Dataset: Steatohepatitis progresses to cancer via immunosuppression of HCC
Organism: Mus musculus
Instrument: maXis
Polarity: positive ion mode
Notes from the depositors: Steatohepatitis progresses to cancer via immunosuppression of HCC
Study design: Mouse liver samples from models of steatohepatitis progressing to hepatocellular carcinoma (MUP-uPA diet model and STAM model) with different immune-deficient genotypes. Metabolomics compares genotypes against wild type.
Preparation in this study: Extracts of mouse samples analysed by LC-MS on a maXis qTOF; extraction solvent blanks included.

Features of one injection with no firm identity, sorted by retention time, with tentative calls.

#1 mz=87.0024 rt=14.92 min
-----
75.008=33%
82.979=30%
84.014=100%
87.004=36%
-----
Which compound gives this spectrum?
Reads as inorganic or metal-containing ion. A better scan would help confirm this.

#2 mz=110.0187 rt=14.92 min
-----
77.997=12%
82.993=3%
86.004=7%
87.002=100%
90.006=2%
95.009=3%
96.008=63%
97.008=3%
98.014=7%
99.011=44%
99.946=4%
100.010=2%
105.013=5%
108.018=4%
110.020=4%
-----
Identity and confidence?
Probably not a sample metabolite as such: magnesium adduct ion, MgC2H7O2Na+.

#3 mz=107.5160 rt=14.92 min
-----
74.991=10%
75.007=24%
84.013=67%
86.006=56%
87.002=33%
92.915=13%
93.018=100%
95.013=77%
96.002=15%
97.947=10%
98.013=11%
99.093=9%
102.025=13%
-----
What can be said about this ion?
Not annotated.

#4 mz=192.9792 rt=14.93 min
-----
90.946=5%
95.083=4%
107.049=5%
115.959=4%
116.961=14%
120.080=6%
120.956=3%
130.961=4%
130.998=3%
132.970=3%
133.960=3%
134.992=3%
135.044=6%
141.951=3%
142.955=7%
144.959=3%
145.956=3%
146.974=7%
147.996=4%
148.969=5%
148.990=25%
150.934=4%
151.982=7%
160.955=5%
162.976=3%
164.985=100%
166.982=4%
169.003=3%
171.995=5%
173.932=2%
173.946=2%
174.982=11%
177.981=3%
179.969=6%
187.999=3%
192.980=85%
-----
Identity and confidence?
Reads as inorganic or metal-containing ion.

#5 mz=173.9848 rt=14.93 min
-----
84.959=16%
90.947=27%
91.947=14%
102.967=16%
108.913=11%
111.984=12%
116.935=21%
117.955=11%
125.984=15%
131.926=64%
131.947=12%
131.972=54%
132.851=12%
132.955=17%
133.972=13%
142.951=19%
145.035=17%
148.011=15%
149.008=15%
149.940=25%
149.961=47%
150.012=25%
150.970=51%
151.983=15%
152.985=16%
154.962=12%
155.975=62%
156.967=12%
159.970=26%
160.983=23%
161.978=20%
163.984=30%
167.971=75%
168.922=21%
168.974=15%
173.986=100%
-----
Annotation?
Reads as inorganic or metal-containing ion.

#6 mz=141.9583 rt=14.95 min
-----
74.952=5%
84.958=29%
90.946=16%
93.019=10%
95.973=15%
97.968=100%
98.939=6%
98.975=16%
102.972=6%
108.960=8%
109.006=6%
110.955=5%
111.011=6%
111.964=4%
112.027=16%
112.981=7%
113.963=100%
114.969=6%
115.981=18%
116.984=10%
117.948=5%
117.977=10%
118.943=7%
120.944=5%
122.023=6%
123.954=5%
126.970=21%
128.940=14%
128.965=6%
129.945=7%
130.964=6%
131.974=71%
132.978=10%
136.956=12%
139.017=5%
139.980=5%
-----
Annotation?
Reads as inorganic or metal-containing ion.

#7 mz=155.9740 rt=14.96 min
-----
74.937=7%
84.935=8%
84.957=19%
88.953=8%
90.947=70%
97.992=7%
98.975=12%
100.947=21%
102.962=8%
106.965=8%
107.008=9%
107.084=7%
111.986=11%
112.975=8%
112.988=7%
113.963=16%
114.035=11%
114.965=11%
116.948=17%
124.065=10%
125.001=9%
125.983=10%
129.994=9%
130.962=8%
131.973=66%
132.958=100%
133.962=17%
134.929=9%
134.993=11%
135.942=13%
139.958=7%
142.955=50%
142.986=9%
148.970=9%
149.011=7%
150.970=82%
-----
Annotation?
Reads as inorganic or metal-containing ion.

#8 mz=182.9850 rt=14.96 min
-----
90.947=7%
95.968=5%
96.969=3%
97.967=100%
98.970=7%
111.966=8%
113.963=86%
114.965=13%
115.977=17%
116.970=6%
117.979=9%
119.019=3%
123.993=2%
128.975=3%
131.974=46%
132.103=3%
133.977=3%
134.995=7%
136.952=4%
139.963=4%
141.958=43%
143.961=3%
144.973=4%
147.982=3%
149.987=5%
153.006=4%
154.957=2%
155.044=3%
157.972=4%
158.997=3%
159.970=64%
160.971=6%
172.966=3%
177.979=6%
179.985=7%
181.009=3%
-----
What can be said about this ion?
Reads as inorganic or metal-containing ion.

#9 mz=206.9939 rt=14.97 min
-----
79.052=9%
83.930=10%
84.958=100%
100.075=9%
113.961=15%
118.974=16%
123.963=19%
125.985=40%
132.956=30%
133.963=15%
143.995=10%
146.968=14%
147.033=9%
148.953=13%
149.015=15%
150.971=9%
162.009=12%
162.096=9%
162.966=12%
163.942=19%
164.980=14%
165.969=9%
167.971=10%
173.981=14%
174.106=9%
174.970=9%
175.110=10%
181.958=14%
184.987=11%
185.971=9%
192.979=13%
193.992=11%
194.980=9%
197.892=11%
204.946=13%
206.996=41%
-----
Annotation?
Reads as inorganic or metal-containing ion.

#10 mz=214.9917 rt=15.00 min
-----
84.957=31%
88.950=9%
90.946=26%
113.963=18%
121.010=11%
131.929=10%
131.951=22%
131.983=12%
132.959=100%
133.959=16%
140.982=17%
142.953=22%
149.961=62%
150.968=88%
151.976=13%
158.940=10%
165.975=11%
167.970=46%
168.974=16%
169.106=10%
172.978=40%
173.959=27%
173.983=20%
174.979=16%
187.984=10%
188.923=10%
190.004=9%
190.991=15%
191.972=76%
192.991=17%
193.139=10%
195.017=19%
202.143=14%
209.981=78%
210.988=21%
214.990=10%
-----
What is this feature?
Reads as inorganic or metal-containing ion.
